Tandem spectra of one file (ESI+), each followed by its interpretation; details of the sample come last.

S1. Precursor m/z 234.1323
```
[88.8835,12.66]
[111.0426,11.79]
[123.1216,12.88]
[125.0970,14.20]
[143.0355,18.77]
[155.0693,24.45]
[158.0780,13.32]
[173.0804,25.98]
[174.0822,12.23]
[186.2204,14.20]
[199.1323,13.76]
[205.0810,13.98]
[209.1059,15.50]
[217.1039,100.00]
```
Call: The ion is C10H20NO5+. Retention 199 s.

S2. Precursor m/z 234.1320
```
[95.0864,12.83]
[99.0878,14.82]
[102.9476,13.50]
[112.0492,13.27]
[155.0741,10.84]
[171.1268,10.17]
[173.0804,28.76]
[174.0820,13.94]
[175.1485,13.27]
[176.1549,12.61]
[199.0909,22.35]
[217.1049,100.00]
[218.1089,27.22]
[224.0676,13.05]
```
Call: The ion is C10H20NO5+. Retention 200 s.

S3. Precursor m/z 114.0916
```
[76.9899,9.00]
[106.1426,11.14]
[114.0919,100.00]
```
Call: The ion is C6H12NO+. A better scan would help confirm this. Retention 202 s.

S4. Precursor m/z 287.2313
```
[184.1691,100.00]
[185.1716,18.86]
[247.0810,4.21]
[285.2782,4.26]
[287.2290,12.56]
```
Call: Likely carboxymethyl-dimethyl-[3-(octanoylamino)propyl]azanium, CCCCCCCC(=O)NCCC[N+](C)(C)CC(=O)[O-] (C15H30N2O3, [M+H]+). A better scan would help confirm this. Retention 203 s.
Chance of each structure for C15H30N2O3 [M+H]+: carboxymethyl-dimethyl-[3-(octanoylamino)propyl]azanium, CCCCCCCC(=O)NCCC[N+](C)(C)CC(=O)[O-] (0.77); none of these (0.23)
Annotated peaks: 184.1691 C11H22NO+; 287.2290 C15H31N2O3+ (precursor)

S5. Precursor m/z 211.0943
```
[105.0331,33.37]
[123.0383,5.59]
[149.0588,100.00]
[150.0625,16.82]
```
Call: C11H15O4+; most likely C11H14O4 as [M+H]+. No structure assigned. A better scan would help confirm this. Retention 203 s.
Chance of each structure for C11H14O4 [M+H]+: 2-(2-Hydroxyethoxy)ethyl benzoate, O=C(OCCOCCO)c1ccccc1 (0.32); none of these (0.68)
Annotated peaks: 105.0331 C7H5O+; 149.0588 C9H9O2+ (loss of C2H6O2)

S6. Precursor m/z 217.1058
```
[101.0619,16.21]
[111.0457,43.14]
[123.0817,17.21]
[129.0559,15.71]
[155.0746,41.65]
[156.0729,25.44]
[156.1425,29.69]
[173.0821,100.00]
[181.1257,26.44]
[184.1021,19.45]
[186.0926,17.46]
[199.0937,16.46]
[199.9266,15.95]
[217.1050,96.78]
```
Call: Tentative composition C10H17O5+. Some main peaks are unassigned, so the spectrum may be mixed. Retention 203 s.

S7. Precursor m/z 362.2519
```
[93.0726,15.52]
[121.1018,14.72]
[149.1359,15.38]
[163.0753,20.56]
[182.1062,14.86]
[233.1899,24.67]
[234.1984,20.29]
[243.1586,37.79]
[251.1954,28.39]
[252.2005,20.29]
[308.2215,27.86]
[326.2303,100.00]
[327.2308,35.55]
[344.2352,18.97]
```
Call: Losses from the precursor: 2 H2O to 326.2303, 3 H2O to 308.2215. Low-mass fragments fit 121.1018 C9H13+. Retention 203 s.

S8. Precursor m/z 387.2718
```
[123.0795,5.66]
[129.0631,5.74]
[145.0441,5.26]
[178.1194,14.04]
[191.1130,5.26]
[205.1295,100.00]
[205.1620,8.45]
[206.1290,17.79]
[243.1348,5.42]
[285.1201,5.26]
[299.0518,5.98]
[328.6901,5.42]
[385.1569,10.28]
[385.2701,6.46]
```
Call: The ion is C20H36N4NaO2+. A better scan would help confirm this. Retention 204 s.
Annotated peaks: 123.0795 C8H11O+; 129.0631 C3H10N2NaO2+; 178.1194 C9H17NNaO+; 205.1295 C10H18N2NaO+; 206.1290 C11H16N3O+; 243.1348 C14H20NaO2+

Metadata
Sample origin: Homo sapiens
Mass spectrometer: maXis
Study design: Forensic study of skin chemistry from swabs of volunteers' hands (fingers and palm) and of their personal objects such as phones, keys and wallets. Samples come from many healthy volunteers, analysed by LC-MS/MS.
Sample: clinical group: healthy; extract: ethanol-water (1:1); material: skin swab, ring finger; method: C18 reverse phase, ESI positive, maXis Impact HD
Dataset: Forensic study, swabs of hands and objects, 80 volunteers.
Tags: Forensic, Objects, Human habitat, Hands, Skin, Swab
